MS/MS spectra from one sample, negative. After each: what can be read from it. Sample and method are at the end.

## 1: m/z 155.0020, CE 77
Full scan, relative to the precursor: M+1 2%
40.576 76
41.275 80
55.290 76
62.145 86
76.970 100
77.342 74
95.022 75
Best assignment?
Best ion formula, uncertain: C3H7O5S-. This scan alone may not settle the call. Much of the strong signal is not assigned to this ion. It comes off at 10.6 min.

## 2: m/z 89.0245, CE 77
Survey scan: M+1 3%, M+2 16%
41.045 9
43.019 42 C2H3O- (CH2O2 lost)
44.563 9
44.624 9
89.025 100 C3H5O3- precursor
Identity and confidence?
Composition C3H5O3-; not identified further. This scan alone may not settle the call. It comes off at 10.6 min.

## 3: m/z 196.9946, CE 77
64.330 17
76.970 31 CHO2S-
133.633 16
136.390 15
159.483 18
178.984 100 C5H7O3S2- (H2O lost)
What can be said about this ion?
Best ion formula, uncertain: C5H9O4S2-. This scan alone may not settle the call. It comes off at 10.6 min.
Possible structures for C4H8O2S2 [M+HCOO]- (probability): 1,2-dithiane-4,5-diol, OC1CSSCC1O: 0.20 | none of these: 0.80

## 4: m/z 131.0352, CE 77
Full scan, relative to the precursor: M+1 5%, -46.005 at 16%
42.372 5
43.880 5
44.552 5
46.181 7
54.406 5
87.045 100 C4H7O2- (CO2 lost)
131.035 37 C5H7O4- precursor
What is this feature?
Composition C5H7O4-; not identified further. This scan alone may not settle the call. It comes off at 10.5 min.

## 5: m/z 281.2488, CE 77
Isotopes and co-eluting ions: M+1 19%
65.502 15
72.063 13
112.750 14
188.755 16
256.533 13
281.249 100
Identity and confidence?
Composition C18H33O2-; not identified further. This scan alone may not settle the call. It comes off at 10.6 min.

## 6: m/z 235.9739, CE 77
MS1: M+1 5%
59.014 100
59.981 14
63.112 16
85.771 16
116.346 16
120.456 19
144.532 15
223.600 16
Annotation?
Reads as inorganic or metal-containing ion. This scan alone may not settle the call. It comes off at 10.6 min.

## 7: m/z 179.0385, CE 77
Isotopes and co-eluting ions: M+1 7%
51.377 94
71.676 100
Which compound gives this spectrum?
Best ion formula, uncertain: C6H11O4S-. This scan alone may not settle the call. Much of the strong signal is not assigned to this ion. It comes off at 10.6 min.

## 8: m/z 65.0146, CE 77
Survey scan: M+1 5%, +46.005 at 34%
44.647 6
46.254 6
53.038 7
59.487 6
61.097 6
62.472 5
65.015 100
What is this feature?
Best ion formula, uncertain: C3HN2-. This scan alone may not settle the call. It comes off at 10.6 min.

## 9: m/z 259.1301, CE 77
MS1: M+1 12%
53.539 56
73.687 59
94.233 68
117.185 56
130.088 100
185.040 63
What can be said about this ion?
Best ion formula, uncertain: C11H19N2O5-. This scan alone may not settle the call. Much of the strong signal is not assigned to this ion. It comes off at 10.5 min.

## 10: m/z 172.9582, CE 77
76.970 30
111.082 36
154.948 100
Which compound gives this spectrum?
Reads as inorganic or metal-containing ion. The spectrum may be mixed. It comes off at 10.6 min.

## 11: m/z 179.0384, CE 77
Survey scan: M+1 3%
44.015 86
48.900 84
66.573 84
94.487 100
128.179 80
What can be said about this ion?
Best ion formula, uncertain: C6H11O4S-. This scan alone may not settle the call. Much of the strong signal is not assigned to this ion. It comes off at 10.5 min.

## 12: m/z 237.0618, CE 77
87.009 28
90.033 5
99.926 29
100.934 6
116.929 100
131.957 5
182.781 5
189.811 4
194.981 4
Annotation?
Best ion formula, uncertain: C8H13O8-. Much of the strong signal is not assigned to this ion. The spectrum may be mixed. It comes off at 10.6 min.

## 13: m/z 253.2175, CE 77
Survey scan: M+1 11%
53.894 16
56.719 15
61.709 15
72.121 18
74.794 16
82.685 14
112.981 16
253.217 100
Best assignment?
Composition C16H29O2-; not identified further. This scan alone may not settle the call. Much of the strong signal is not assigned to this ion. It comes off at 10.6 min.

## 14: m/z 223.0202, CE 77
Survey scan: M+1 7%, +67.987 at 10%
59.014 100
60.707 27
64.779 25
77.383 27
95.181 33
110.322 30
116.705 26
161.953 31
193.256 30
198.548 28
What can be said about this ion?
Likely salt cluster ion: C6H9O6Na2-. This scan alone may not settle the call. It comes off at 10.6 min.

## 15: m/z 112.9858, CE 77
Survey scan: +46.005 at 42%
49.479 19
68.996 100 CF3- (CO2 lost)
73.115 16
76.089 15
Annotation?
[M-H]- of C2HF3O2, probably Trifluoroacetic acid, O=C(O)C(F)(F)F. Class: Carboxylic acids and derivatives. This scan alone may not settle the call. It comes off at 10.6 min.
Possible structures for C2HF3O2 [M-H]- (probability): Trifluoroacetic acid, O=C(O)C(F)(F)F: 0.77 | none of these: 0.23

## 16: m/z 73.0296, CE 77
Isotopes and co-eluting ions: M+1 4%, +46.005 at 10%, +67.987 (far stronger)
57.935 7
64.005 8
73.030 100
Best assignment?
Best ion formula, uncertain: C3H5O2-. This scan alone may not settle the call. It comes off at 10.5 min.

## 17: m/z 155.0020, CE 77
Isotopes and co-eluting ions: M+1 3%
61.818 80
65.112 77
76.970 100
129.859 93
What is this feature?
Best ion formula, uncertain: C3H7O5S-. This scan alone may not settle the call. It comes off at 10.5 min.

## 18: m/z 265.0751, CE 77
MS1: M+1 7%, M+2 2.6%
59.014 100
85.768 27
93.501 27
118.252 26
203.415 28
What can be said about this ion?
Composition C10H17O6S-; not identified further. This scan alone may not settle the call. Much of the strong signal is not assigned to this ion. It comes off at 10.6 min.

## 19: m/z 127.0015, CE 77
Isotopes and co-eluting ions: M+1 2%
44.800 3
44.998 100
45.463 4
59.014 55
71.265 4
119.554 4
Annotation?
Likely salt cluster ion: C3H4O4Na-. It comes off at 10.5 min.

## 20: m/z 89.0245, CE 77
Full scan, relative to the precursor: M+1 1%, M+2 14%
43.019 26 C2H3O- (CH2O2 lost)
55.363 7
83.159 6
89.025 100 C3H5O3- precursor
Which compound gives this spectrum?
Composition C3H5O3-; not identified further. This scan alone may not settle the call. It comes off at 10.5 min.

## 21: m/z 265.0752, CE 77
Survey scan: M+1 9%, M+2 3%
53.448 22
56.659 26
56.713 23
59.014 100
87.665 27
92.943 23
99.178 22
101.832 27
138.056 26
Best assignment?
Composition C10H17O6S-; not identified further. This scan alone may not settle the call. Much of the strong signal is not assigned to this ion. It comes off at 10.6 min.

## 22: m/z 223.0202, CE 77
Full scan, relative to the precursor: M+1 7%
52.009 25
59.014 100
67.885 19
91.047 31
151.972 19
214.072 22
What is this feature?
Likely salt cluster ion: C6H9O6Na2-. This scan alone may not settle the call. It comes off at 10.5 min.

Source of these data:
Source: Escherichia coli
Instrument: Thermo Orbitrap Exploris 240
Strain: clinical isolate
Material: bacterial cell pellet
Treatment: untreated growth control
Time: 0 h
Study: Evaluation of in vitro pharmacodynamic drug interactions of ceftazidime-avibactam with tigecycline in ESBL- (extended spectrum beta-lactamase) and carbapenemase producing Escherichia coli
